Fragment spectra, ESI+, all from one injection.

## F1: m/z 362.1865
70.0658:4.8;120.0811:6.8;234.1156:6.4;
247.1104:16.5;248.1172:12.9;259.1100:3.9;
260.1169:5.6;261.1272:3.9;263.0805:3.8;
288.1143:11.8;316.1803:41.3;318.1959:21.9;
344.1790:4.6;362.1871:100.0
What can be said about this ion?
Ion C22H24N3O2+, likely [M+H]+ of C22H23N3O2; structure open. Elutes at 4.3 min.

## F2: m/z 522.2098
81.9338:6.0;97.0350:5.9;141.0544:7.3 [C7H9O3+];
205.0504:10.1 [C11H9O4+];446.1937:100.0 [C25H29NNaO5+ (loss of C2H4O3)];490.1794:8.6
Annotation?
Ion formula probably C27H33NNaO8+. Class: Steroids and steroid derivatives. Confidence 0.53. Elutes at 4.4 min.

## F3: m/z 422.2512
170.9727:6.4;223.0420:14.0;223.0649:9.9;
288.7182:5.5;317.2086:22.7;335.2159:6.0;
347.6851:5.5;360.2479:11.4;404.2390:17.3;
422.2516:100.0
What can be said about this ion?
Ion formula C21H37NNaO6+; adduct and structure open. A better scan would help confirm this. Elutes at 4.5 min.

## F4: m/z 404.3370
57.0707:9.9 [C4H9+];74.0970:100.0 [C4H12N+];86.0967:2.2;
106.0505:4.6 [C3H8NO3+];219.1774:13.7;303.3337:3.0;
314.1741:8.4;315.1923:3.2;333.2031:2.9;
350.8668:2.1;386.2297:2.7
Identity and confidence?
Ion formula probably C22H46NO5+. Confidence 0.52. Elutes at 4.5 min.

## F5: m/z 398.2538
56.0501:21.1 [C3H6N+];60.0451:56.6 [C2H6NO+];67.0547:17.9 [C5H7+];
74.0607:78.4 [C3H8NO+];74.0969:12.9 [C4H12N+];81.0702:21.7 [C6H9+];
88.0396:15.4 [C3H6NO2+];95.0858:17.0 [C7H11+];102.0554:51.3 [C4H8NO2+];
106.0502:100.0 [C3H8NO3+];109.1013:13.1 [C8H13+];120.0657:97.1 [C4H10NO3+];
293.2118:11.4 [C18H29O3+];380.2804:16.2
Which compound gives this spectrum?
Ion C21H36NO6+, likely [M+H]+ of C21H35NO6; structure open. Confidence 0.75. Elutes at 4.6 min.

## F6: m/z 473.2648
86.0971:14.1 [C5H12N+];156.0809:23.3 [C11H10N+];168.0807:20.5 [C12H10N+];
170.0965:17.6 [C12H12N+];198.0909:15.2 [C13H12NO+];212.1436:31.7 [C15H18N+];
224.1437:21.2 [C16H18N+];226.1597:18.0 [C16H20N+];236.1423:17.0;
254.1533:100.0;278.1538:23.7 [C19H20NO+];282.1483:18.7;
314.1749:49.2 [C19H24NO3+];413.2442:31.8 [C24H33N2O4+ (loss of C2H4O2)]
What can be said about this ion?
Ion C26H37N2O6+, likely [M+H]+ of C26H36N2O6; structure open. Class: Carboxylic acids and derivatives. Confidence 0.72. Elutes at 4.6 min.

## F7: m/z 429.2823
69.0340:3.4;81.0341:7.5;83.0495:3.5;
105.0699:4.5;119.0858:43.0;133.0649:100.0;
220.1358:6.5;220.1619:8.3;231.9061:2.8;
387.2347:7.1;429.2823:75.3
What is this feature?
Formula candidates: C27H41O2S+ (score 0.71, explains 72%). Under C27H41O2S+: peaks explained: 133.0649 C9H9O+, 119.0858 C9H11+, 105.0699 C8H9+, 81.0341 C5H5O+. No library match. Elutes at 4.7 min.

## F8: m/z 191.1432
81.0702:11.4 [C6H9+];93.0697:4.4 [C7H9+ (loss of C6H10O)];116.9664:7.6;
117.0699:13.4 [C9H9+ (loss of C4H10O)];121.0648:9.0 [C8H9O+ (loss of C5H10)];139.9820:10.6;
145.0653:4.2;145.1010:12.1 [C11H13+ (loss of C2H6O)];167.9771:17.6;
173.0597:5.4;173.0963:8.9;173.1322:6.8 [C13H17+ (loss of H2O)];
191.1431:100.0 [C13H19O+ (precursor)]
Identity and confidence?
Ion formula C13H19O+; adduct and structure open. Confidence 0.95. Elutes at 4.7 min.

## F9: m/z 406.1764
157.0493:5.9 [C7H9O4+];258.1021:11.5;272.1174:21.2;
299.1412:13.8;314.1643:69.8;316.1810:7.8 [C21H22N3+ (loss of C2H2O4)];
332.1754:8.3;342.1595:23.6;360.1707:57.0 [C22H22N3O2+ (loss of CH2O2)];
388.1658:100.0 [C23H22N3O3+ (loss of H2O)];406.1760:37.6 [C23H24N3O4+ (precursor)]
Best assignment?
Ion formula probably C23H24N3O4+. Confidence 0.65. Elutes at 4.7 min.

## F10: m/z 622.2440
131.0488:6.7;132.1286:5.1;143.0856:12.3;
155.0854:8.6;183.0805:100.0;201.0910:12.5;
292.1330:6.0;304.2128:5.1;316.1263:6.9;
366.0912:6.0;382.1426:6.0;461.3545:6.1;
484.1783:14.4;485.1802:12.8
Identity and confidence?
Fragments with one fitting formula: 155.0854 C12H11+, 143.0856 C11H11+. No confident formula. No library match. Elutes at 4.8 min.

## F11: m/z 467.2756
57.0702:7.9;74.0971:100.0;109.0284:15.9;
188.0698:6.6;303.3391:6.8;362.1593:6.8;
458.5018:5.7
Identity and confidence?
Fragments with one fitting formula: 109.0284 C6H5O2+, 74.0971 C4H12N+, 57.0702 C4H9+. Formula candidates: C24H39N2O7+ (score 0.19, explains 62%). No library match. Elutes at 4.8 min.

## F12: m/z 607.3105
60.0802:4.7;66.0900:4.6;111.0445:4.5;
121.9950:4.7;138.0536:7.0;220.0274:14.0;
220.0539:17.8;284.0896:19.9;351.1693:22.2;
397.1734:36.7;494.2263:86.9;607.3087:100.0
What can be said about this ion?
Fragments with one fitting formula: 111.0445 C6H7O2+. Formula candidates: C31H44N4NaO7+ (score 0.08, explains 85%). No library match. Elutes at 4.9 min.

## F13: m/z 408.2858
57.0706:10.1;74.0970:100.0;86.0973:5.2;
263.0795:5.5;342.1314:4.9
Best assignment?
Fragments with one fitting formula: 74.0970 C4H12N+. Formula candidates: C22H38N3O4+ (score 0.18, explains 50%). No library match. Elutes at 4.9 min.

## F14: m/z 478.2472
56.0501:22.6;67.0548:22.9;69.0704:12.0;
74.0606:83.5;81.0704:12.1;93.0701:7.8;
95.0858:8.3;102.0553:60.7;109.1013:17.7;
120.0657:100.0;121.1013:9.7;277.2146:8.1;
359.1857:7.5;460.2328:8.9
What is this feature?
Formula candidates: C22H40NO8S+ (score 0.59, explains 74%). If right, neutral C22H39NO8S, [M+H]+. Under C22H40NO8S+: fragments: 359.1857 C21H27O5+, 121.1013 C9H13+, 120.0657 C4H10NO3+, 109.1013 C8H13+, 102.0553 C4H8NO2+, 95.0858 C7H11+, 93.0701 C7H9+, 81.0704 C6H9+, 74.0606 C3H8NO+, 69.0704 C5H9+, 67.0548 C5H7+, 56.0501 C3H6N+. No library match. Elutes at 5.0 min.

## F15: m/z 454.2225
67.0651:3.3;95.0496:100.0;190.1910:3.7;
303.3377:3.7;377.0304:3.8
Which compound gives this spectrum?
Fragments with one fitting formula: 95.0496 C6H7O+. Formula candidates: C26H32NO6+ (score 0.59, explains 57%). If right, neutral C26H31NO6, [M+H]+. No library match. Elutes at 5.0 min.

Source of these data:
Organisms in the study include: Botrytis cinerea, Bacillus subtilis
Mass spectrometer: Q Exactive HF
Preparation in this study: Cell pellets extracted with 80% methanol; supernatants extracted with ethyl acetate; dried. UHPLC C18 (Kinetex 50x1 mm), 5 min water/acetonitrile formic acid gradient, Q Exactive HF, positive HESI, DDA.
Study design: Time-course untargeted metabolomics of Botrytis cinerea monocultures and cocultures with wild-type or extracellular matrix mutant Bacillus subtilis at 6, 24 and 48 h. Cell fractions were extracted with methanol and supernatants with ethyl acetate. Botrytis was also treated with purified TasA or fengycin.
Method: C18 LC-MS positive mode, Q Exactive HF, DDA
Project: Botrytis-Bacillus - Interaction
Keywords: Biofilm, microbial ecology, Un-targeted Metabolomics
